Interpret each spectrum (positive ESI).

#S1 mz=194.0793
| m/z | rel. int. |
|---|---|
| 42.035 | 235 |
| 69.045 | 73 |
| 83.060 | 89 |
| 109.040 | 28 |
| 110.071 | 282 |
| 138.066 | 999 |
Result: By mass alone: 83.060 C4H7N2+, 69.045 C3H5N2+, 42.035 C2H4N+.

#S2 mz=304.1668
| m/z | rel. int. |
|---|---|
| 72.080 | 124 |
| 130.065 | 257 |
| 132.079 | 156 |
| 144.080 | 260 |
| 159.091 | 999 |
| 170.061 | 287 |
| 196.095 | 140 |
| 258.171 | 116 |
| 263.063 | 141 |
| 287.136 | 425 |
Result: By mass alone: 144.080 C10H10N+, 130.065 C9H8N+, 72.080 C4H10N+. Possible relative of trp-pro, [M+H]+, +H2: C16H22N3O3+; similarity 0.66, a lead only.

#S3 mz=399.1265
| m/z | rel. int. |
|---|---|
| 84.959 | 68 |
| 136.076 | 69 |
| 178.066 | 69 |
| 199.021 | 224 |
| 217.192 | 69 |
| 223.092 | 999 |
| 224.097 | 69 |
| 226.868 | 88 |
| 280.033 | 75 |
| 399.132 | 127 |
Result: By mass alone: 136.076 C8H10NO+.

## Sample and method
Sample origin: Homo sapiens
Acquired on: 6545 Q-TOF LC/MS
Data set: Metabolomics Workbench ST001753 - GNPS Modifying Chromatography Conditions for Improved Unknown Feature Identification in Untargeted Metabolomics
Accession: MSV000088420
